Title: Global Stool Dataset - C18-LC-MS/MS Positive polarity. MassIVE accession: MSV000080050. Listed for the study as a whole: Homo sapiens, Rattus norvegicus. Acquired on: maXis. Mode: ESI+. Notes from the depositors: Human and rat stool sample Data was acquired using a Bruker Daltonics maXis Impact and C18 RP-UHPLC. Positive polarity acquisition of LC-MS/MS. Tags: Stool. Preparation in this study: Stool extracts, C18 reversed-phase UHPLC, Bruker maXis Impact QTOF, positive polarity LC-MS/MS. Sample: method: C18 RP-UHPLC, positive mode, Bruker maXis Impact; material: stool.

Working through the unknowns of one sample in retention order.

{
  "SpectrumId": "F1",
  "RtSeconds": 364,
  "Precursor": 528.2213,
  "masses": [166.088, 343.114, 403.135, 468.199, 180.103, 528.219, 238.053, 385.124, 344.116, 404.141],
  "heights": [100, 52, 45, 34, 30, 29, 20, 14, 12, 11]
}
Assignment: Neutral losses: C2H4O2 to 468.199. Formula: undetermined. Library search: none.

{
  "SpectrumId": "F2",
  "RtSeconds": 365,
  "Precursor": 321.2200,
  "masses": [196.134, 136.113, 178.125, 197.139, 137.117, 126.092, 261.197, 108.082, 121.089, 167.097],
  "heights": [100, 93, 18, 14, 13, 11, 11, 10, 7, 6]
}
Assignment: Neutral losses: C2H4O2 to 261.197. Assigned ions: 261.197 C16H25N2O+, 196.134 C11H18NO2+, 126.092 C7H12NO+, 108.082 C7H10N+. Ion formula probably C18H29N2O3+.

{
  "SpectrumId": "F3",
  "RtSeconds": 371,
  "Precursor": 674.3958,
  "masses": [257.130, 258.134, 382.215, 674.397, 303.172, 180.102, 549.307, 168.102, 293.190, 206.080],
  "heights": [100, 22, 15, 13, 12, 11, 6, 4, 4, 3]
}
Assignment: Fragments: 382.215 C27H28NO+, 257.130 C20H17+, 180.102 C10H14NO2+, 168.102 C9H14NO2+. C38H52N5O6+; most likely C38H51N5O6 as [M+H]+. No structure assigned. Confidence 0.71.

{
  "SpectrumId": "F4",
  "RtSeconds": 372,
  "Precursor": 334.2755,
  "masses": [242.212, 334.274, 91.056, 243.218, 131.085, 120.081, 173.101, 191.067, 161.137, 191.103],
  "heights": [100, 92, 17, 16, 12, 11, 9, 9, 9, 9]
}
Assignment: Ion formula probably C21H36NO2+. Confidence 0.68.

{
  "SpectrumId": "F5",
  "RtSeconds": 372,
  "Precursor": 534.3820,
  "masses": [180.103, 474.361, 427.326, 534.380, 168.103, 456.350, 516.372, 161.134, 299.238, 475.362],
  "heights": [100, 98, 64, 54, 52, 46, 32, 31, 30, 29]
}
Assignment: Neutral losses: H2O to 516.372, C2H4O2 to 474.361. Ion formula probably C31H52NO6+. A better scan would help confirm this.

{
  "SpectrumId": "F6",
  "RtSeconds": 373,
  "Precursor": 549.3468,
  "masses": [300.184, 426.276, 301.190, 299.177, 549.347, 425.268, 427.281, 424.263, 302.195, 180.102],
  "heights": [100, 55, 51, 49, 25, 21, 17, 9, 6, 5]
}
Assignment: Ion formula probably C32H45N4O4+. A better scan would help confirm this. Confidence 0.64.

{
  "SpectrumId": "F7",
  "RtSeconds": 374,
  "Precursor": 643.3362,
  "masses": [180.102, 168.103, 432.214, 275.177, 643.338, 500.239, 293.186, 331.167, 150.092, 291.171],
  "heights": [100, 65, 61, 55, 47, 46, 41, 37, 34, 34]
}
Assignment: Fragments with one fitting formula: 168.103 C9H14NO2+. Formula: undetermined. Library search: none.

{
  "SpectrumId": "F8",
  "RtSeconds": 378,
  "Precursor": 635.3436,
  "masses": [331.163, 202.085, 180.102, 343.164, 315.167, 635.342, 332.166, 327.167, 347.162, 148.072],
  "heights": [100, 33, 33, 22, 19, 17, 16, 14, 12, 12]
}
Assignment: C33H48N4NaO7+; most likely C33H48N4O7 as [M+Na]+. No structure assigned. A better scan would help confirm this. Confidence 0.75.

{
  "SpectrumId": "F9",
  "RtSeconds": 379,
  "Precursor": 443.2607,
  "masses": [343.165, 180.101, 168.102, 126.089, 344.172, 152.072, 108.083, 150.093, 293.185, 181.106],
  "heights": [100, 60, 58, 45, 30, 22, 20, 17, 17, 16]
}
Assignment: Formula: undetermined. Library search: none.

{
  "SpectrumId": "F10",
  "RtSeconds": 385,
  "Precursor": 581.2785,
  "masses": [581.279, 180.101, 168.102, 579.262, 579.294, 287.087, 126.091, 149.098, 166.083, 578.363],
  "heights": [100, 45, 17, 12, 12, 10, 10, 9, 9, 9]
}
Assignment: Formula: undetermined. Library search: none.

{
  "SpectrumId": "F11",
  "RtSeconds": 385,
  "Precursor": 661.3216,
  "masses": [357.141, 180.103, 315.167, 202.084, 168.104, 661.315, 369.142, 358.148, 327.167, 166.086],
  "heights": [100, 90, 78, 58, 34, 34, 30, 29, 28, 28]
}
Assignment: C34H46N4NaO8+; most likely C34H46N4O8 as [M+Na]+. No structure assigned. A better scan would help confirm this. Confidence 0.73.

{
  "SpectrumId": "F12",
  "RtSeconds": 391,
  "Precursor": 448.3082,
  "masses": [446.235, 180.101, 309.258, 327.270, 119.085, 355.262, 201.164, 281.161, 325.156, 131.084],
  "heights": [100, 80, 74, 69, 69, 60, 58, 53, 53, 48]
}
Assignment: Ion formula probably C26H42NO5+. A better scan would help confirm this. Confidence 0.76.

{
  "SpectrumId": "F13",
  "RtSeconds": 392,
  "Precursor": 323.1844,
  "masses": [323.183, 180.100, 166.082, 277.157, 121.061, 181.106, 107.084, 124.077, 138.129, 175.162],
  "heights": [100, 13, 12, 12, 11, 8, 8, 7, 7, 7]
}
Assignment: Ion formula probably C18H27O5+. The call may need more than this one scan.

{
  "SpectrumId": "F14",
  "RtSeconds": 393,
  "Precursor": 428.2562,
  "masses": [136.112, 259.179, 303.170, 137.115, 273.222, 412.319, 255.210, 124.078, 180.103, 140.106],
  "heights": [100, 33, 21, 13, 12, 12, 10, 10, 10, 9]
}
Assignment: Fragments with one fitting formula: 136.112 C9H14N+. Formula: undetermined. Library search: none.

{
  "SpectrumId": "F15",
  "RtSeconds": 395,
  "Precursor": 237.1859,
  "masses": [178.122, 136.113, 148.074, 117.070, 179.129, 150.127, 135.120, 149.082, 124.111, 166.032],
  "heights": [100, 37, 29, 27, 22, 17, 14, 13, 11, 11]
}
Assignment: Formula: undetermined. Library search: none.

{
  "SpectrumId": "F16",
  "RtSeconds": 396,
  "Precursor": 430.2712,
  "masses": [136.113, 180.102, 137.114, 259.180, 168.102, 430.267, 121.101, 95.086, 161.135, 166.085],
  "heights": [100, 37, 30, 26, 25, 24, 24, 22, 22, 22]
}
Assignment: Fragments with one fitting formula: 136.113 C9H14N+, 121.101 C9H13+, 95.086 C7H11+. Formula: undetermined. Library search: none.

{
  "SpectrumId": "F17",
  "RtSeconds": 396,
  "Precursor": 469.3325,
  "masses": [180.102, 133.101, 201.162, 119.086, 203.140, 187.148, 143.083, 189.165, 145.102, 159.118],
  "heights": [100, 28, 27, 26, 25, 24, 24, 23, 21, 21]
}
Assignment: Fragment formulas: 201.162 C15H21+, 133.101 C10H13+, 119.086 C9H11+. Composition C30H45O4+; not identified further.

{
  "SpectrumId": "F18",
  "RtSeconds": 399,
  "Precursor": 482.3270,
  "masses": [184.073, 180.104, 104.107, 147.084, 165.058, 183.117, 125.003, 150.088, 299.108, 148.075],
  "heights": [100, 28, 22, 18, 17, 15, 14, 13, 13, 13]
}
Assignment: Fragments with one fitting formula: 104.107 C5H14NO+. Possible markers: 104.107 (choline). Formula: undetermined. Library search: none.

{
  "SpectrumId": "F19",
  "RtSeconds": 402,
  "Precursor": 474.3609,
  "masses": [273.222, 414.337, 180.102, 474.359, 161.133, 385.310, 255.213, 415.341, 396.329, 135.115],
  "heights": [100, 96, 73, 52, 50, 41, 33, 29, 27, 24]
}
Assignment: Neutral losses: C2H4O2 to 414.337. Ion formula probably C29H48NO4+. A better scan would help confirm this. Confidence 0.89.

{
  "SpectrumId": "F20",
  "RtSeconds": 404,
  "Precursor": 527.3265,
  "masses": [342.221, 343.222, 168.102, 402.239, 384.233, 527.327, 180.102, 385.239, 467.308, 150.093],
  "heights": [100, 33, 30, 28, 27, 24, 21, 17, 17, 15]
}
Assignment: Ion formula probably C29H43N4O5+. A better scan would help confirm this. Confidence 0.64.

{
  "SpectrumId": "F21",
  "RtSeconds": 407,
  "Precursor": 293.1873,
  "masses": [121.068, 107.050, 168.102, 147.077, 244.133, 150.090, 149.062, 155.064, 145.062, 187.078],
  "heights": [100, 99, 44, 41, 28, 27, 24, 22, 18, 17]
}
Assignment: Ion formula probably C16H25N2O3+. A better scan would help confirm this. Much of the strong signal is not assigned to this ion.

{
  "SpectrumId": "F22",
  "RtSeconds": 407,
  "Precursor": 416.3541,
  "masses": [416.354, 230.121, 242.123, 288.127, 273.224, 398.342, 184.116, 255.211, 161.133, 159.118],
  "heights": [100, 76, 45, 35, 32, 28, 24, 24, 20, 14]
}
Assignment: Neutral losses: H2O to 398.342. Composition C27H46NO2+; not identified further.

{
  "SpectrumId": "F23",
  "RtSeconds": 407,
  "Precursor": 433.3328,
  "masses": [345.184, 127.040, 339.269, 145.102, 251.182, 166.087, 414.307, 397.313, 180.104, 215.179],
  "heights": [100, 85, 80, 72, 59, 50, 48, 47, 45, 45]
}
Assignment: Neutral losses: 2 H2O to 397.313. Fragment formulas: 339.269 C24H35O+, 215.179 C16H23+, 127.040 C6H7O3+. Ion formula probably C27H45O4+. Much of the strong signal is not assigned to this ion.

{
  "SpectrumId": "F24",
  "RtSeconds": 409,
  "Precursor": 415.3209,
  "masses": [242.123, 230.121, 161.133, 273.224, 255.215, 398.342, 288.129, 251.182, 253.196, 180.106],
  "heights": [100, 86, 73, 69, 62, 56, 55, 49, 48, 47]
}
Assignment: Ion formula probably C27H43O3+. Much of the strong signal is not assigned to this ion.

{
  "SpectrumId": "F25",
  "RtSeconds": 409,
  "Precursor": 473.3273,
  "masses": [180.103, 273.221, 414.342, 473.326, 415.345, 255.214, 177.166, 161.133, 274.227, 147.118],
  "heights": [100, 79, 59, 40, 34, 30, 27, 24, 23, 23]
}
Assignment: Fragments with one fitting formula: 161.133 C12H17+, 147.118 C11H15+. Formula: undetermined. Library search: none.

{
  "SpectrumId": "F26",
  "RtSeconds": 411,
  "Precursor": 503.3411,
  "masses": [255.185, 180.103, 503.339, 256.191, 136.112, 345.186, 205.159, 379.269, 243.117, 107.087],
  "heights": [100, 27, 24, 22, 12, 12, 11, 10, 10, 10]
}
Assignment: Fragments with one fitting formula: 136.112 C9H14N+, 107.087 C8H11+. Formula: undetermined. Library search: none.

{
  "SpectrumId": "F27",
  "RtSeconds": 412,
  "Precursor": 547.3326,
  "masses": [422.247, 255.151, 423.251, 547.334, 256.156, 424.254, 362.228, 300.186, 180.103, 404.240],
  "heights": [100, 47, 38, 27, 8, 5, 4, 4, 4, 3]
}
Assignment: C32H43N4O4+; most likely C32H42N4O4 as [M+H]+. No structure assigned. Class: Tetrapyrroles and derivatives. Confidence 0.79.

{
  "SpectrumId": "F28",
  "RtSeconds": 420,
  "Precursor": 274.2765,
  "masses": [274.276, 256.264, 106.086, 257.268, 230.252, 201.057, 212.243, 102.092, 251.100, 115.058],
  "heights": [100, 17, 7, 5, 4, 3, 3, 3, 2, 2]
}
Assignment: Neutral losses: H2O to 256.264. Formula: undetermined. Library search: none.

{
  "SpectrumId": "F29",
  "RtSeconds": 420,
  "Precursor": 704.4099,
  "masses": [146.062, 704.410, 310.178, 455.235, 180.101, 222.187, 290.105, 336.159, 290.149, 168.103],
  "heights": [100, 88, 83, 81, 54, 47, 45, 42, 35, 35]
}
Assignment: Formula: undetermined. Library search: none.

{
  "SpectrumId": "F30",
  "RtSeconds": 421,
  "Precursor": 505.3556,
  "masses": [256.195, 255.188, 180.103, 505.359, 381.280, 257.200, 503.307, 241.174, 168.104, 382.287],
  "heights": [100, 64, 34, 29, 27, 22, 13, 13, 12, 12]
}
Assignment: Formula: undetermined. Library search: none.

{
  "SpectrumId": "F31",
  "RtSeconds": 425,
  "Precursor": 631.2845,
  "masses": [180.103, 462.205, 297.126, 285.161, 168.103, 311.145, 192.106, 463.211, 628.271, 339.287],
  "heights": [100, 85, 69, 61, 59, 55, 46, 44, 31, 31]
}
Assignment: Formula: undetermined. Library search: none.

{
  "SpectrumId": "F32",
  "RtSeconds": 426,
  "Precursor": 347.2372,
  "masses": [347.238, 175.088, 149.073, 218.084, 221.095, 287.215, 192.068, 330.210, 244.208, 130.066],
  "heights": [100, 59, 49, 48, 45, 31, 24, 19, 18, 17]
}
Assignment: Neutral losses: NH3 to 330.210, C2H4O2 to 287.215. Formula: undetermined. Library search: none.

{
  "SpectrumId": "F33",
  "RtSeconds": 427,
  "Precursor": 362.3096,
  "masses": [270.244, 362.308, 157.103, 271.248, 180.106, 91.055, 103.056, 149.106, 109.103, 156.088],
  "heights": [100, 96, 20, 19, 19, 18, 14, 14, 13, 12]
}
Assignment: Formula: undetermined. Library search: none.

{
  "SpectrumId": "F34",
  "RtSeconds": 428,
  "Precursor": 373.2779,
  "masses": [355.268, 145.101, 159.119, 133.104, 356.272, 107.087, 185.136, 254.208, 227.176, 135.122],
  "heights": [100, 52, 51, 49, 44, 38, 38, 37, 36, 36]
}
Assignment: Neutral losses: H2O to 355.268. Fragments with one fitting formula: 145.101 C11H13+, 107.087 C8H11+. Tentative formulas, best first: C21H41O3S+ (63% of fragment height). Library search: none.
